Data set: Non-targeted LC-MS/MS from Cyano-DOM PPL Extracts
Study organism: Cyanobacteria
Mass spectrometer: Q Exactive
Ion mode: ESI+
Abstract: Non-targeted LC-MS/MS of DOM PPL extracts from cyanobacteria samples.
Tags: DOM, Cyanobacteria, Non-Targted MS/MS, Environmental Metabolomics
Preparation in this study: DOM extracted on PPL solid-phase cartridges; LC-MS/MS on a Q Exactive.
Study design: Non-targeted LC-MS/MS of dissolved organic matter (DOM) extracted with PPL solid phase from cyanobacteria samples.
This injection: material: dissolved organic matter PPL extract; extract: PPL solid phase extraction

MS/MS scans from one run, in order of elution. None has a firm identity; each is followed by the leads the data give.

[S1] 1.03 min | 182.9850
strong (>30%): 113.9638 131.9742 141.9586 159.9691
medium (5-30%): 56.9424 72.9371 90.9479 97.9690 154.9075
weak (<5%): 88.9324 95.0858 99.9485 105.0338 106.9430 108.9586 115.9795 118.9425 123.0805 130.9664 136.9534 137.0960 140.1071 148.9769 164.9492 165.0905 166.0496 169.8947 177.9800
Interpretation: Likely inorganic or metal-containing ion. Confidence 0.80.

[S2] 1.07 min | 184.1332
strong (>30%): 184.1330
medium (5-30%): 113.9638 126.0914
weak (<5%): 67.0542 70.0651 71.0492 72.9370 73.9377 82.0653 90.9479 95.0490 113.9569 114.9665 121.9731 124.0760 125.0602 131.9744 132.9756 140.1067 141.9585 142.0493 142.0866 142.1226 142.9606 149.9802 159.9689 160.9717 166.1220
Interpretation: Likely formula C10H17NO2 ([M+H]+, ion C10H18NO2+).

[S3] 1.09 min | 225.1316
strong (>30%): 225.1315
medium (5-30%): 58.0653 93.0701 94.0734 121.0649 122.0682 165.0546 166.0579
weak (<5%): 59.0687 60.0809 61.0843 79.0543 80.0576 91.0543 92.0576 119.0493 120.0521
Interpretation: Ion formula C12H18NO3+; adduct and structure open. The selected precursor is its M+1 isotope peak.

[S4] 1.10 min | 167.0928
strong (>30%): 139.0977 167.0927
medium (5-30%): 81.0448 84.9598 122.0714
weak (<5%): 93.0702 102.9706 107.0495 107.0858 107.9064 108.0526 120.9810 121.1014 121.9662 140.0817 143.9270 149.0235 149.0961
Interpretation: [M+H]+ of C7H10N4O; best candidate, uncertain: 4-amino-5-formamidomethyl-2-methylpyrimidine, Cc1ncc(CNC=O)c(N)n1. Confidence 0.65.
Structure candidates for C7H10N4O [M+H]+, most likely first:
  4-amino-5-formamidomethyl-2-methylpyrimidine, Cc1ncc(CNC=O)c(N)n1, p=65%
  not listed, p=35%
Peak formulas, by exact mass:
  81.0448 C4H5N2+
  122.0714 C6H8N3+
  139.0977 C6H11N4+
  167.0927 precursor

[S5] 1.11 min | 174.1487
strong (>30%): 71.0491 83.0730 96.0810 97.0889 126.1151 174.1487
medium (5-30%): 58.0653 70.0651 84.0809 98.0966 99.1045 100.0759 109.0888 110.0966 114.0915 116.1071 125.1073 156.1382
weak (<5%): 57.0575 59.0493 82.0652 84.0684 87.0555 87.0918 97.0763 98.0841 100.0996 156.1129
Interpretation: Likely formula C9H19NO2 ([M+H]+, ion C9H20NO2+). This scan alone may not settle the call. Confidence 0.72.
Structure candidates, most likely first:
  Triisopropanolamine, CC(O)CN(CC(C)O)CC(C)O as [M+H-H2O]+, p=19%
  1-(2,6-dimethylmorpholin-4-yl)propan-2-ol, CC(O)CN1CC(C)OC(C)C1 as [M+H]+, p=6%
  not listed, p=75%
Peak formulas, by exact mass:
  58.0653 C3H8N+
  59.0493 C3H7O+
  70.0651 C4H8N+
  71.0491 C4H7O+
  84.0809 C5H10N+
  96.0810 C6H10N+
  98.0966 C6H12N+
  100.0759 C5H10NO+
  110.0966 C7H12N+
  114.0915 C6H12NO+
  116.1071 C6H14NO+
  156.1382 C9H18NO+
  174.1487 precursor

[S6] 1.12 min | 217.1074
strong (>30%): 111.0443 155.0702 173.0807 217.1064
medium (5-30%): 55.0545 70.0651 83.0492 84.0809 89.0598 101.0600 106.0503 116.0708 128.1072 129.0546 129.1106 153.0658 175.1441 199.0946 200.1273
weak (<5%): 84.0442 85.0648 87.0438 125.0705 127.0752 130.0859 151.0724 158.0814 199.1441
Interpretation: Low-mass fragments fit 101.0600 C5H9O2+, 89.0598 C4H9O2+, 84.0809 C5H10N+, 70.0651 C4H8N+, 55.0545 C4H7+.

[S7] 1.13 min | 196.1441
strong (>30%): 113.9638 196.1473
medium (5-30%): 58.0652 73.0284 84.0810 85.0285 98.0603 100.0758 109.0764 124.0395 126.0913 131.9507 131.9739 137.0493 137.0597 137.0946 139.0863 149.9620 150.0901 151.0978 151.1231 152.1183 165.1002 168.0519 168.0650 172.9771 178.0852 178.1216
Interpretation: Neutral losses: CH3NO to 151.1231. Low-mass fragments fit 151.1231 C9H15N2+, 109.0764 C6H9N2+, 84.0810 C5H10N+, 58.0652 C3H8N+.

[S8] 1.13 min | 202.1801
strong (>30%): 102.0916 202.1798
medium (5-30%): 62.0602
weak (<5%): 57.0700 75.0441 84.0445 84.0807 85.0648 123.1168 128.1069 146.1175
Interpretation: [M+H]+ of C11H23NO2, probably 4-Hydroxy-1-(2-hydroxyethyl)-2,2,6,6-tetramethylpiperidine, CC1(C)CC(O)CC(C)(C)N1CCO. Class: Piperidines. Confidence 0.78.
Structure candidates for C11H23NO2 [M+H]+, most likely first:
  4-Hydroxy-1-(2-hydroxyethyl)-2,2,6,6-tetramethylpiperidine, CC1(C)CC(O)CC(C)(C)N1CCO, p=78%
  1-(2-hydroxyethyl)-2,2,5,6-tetramethylpiperidin-4-ol, CC1C(O)CC(C)(C)N(CCO)C1C, p=4%
  1-(2-hydroxyethyl)-2,2,5,5-tetramethylpiperidin-4-ol, CC1(C)CN(CCO)C(C)(C)CC1O, p=4%
  not listed, p=14%
Peak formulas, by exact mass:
  62.0602 C2H8NO+
  85.0648 C5H9O+
  102.0916 C5H12NO+
  123.1168 C9H15+
  146.1175 C7H16NO2+
  202.1798 precursor

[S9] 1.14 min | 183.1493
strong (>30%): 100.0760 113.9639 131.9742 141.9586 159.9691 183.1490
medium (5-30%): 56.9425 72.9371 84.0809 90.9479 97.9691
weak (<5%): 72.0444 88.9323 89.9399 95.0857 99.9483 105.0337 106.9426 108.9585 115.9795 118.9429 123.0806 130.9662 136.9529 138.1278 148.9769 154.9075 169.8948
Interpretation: Likely inorganic or metal-containing ion. This scan alone may not settle the call. Confidence 0.69.

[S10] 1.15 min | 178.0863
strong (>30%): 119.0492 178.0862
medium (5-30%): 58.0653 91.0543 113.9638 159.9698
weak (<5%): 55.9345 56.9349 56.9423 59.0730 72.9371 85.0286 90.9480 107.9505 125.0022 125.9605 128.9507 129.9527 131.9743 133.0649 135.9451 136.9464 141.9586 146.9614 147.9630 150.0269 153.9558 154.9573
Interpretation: Best ion formula, uncertain: C10H12NO2+. This scan alone may not settle the call. Confidence 0.88.
Structure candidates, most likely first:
  N-Acetyldopamine, CC(=O)NCCc1ccc(O)c(O)c1 as [M+H-H2O]+, p=30%
  3-(4-hydroxyphenyl)-N-methylprop-2-enamide, CNC(=O)C=Cc1ccc(O)cc1 as [M+H]+, p=6%
  N-[(E)-2-(2-hydroxyphenyl)ethenyl]acetamide, CC(=O)NC=Cc1ccccc1O as [M+H]+, p=3%
  not listed, p=61%
Peak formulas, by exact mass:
  58.0653 C3H8N+
  85.0286 C4H5O2+
  91.0543 C7H7+
  119.0492 C8H7O+
  178.0862 precursor

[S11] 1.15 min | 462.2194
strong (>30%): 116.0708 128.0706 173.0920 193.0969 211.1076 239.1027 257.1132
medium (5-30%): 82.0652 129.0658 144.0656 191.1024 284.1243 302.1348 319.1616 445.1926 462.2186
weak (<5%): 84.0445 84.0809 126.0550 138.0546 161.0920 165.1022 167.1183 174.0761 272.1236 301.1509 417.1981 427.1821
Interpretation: Best ion formula, uncertain: C18H32N5O9+. Confidence 0.56.
Structure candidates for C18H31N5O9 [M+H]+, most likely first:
  CC(O)C(=O)NC(C)C(=O)NC(CCC(=O)NC(CCCC(N)C(=O)O)C(=O)O)C(N)=O (in silico), p=11%
  not listed, p=89%
Peak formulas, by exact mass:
  82.0652 C5H8N+
  84.0445 C4H6NO+
  116.0708 C5H10NO2+
  128.0706 C6H10NO2+
  129.0658 C5H9N2O2+
  144.0656 C6H10NO3+
  165.1022 C9H13N2O+
  173.0920 C7H13N2O3+
  191.1024 C7H15N2O4+
  193.0969 C10H13N2O2+
  211.1076 C10H15N2O3+
  239.1027 C11H15N2O4+
  257.1132 C11H17N2O5+
  284.1243 C12H18N3O5+
  302.1348 C12H20N3O6+
  319.1616 C12H23N4O6+
  445.1926 C18H29N4O9+
  462.2186 precursor

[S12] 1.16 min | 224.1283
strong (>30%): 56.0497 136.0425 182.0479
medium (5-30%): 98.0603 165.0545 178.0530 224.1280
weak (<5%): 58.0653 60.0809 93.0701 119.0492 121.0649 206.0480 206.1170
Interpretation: Ion formula C12H18NO3+; adduct and structure open. This scan alone may not settle the call. Much of the strong signal is not assigned to this ion.

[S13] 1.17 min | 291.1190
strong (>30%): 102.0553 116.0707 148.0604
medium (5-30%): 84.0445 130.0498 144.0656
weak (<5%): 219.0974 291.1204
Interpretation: [M+H]+ of C11H18N2O7; a weak lead is CC(O)C(=O)NC(C)C(=O)NC(CCC(=O)O)C(=O)O or something close to it. Class: Carboxylic acids and derivatives. Confidence 0.69.
Structure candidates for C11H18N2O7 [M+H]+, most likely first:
  CC(O)C(=O)NC(C)C(=O)NC(CCC(=O)O)C(=O)O, p=69%
  not listed, p=31%
Peak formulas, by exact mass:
  84.0445 C4H6NO+
  102.0553 C4H8NO2+
  116.0707 C5H10NO2+
  130.0498 C5H8NO3+
  144.0656 C6H10NO3+
  148.0604 C5H10NO4+
  291.1204 precursor

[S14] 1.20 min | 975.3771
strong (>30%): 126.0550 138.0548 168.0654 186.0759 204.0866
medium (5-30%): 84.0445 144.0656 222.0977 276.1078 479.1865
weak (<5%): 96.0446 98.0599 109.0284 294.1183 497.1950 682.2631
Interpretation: [M+H]+ of C38H62N4O25; a weak lead is CC(=O)NC1C(O)OC(CO)C(OC2OC(CO)C(OC3OC(CO)C(OC4OC(CO)C(O)C(OC(C)C(=O)O)C4NC(C)=O)C(O)C3NC(C)=O)C(OC(C)C(=O)O)C2NC(C)=O)C1O or something close to it. Class: Organooxygen compounds. Confidence 0.51.
Structure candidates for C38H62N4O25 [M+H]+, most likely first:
  CC(=O)NC1C(O)OC(CO)C(OC2OC(CO)C(OC3OC(CO)C(OC4OC(CO)C(O)C(OC(C)C(=O)O)C4NC(C)=O)C(O)C3NC(C)=O)C(OC(C)C(=O)O)C2NC(C)=O)C1O, p=16%
  opyranose, CC(=O)NC1C(OC2C(CO)OC(OC3C(CO)OC(OC4C(CO)OC(O)C(NC(C)=O)C4OC(C)C(=O)O)C(NC(C)=O)C3O)C(NC(C)=O)C2OC(C)C(=O)O)OC(CO)C(O)C1O, p=16%
  CC(=O)NC1C(O)OC(CO)C(OC2OC(CO)C(OC3OC(CO)C(OC4OC(CO)C(O)C(OC(=O)C(C)O)C4NC(C)=O)C(O)C3NC(C)=O)C(OC(=O)C(C)O)C2NC(C)=O)C1O, p=9%
  not listed, p=59%
Peak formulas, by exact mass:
  84.0445 C4H6NO+
  96.0446 C5H6NO+
  126.0550 C6H8NO2+
  138.0548 C7H8NO2+
  144.0656 C6H10NO3+
  168.0654 C8H10NO3+
  186.0759 C8H12NO4+
  204.0866 C8H14NO5+
  222.0977 C8H16NO6+
  276.1078 C11H18NO7+

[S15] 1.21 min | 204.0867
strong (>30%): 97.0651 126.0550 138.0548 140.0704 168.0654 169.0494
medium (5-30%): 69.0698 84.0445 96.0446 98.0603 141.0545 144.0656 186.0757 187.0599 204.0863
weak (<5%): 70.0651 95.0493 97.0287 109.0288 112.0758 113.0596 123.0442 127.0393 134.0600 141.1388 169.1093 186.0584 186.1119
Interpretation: Likely formula C8H13NO5 ([M+H]+, ion C8H14NO5+). Confidence 0.88.
Peak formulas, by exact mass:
  69.0698 C5H9+
  84.0445 C4H6NO+
  95.0493 C6H7O+
  96.0446 C5H6NO+
  97.0651 C6H9O+
  98.0603 C5H8NO+
  112.0758 C6H10NO+
  123.0442 C7H7O2+
  126.0550 C6H8NO2+
  138.0548 C7H8NO2+
  140.0704 C7H10NO2+
  141.0545 C7H9O3+
  144.0656 C6H10NO3+
  168.0654 C8H10NO3+
  169.0494 C8H9O4+
  186.0757 C8H12NO4+
  187.0599 C8H11O5+
  204.0863 precursor

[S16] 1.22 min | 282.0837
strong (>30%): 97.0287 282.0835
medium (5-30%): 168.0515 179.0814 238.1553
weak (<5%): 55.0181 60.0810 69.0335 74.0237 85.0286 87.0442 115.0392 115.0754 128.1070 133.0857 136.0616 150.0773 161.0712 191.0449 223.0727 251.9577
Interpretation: Likely formula C10H11N5O5 ([M+H]+, ion C10H12N5O5+). Confidence 0.87.
Structure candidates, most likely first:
  Nc1nc2c(nc3n2C2OC(CO3)C(O)C2O)c(=O)[nH]1 as [M+H]+, p=17%
  8-hydroxyguanosine, Nc1nc2c([nH]c(=O)n2C2OC(CO)C(O)C2O)c(=O)[nH]1 as [M+H-H2O]+, p=14%
  not listed, p=69%
Peak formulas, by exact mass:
  97.0287 C5H5O2+
  115.0392 C5H7O3+
  168.0515 C5H6N5O2+
  179.0814 C9H11N2O2+
  282.0835 precursor

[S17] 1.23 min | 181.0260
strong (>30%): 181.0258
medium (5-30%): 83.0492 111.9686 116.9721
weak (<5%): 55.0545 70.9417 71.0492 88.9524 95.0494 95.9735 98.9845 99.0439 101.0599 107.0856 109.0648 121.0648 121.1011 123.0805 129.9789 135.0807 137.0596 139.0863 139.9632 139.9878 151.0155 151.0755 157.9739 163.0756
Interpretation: Likely inorganic or metal-containing ion. This scan alone may not settle the call. Confidence 0.78.

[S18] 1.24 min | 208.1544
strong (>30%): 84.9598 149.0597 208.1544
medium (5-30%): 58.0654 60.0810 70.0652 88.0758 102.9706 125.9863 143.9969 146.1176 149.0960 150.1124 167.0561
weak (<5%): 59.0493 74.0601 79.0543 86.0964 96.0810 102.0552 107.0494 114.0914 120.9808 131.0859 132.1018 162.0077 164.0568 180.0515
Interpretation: Ion formula C9H22NO4+; adduct and structure open. This scan alone may not settle the call.

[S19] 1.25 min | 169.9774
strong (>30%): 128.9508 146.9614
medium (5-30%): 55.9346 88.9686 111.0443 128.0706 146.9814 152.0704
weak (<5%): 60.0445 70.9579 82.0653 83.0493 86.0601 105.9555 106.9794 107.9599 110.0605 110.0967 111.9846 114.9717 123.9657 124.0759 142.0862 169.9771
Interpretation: Likely inorganic or metal-containing ion. Confidence 0.80.
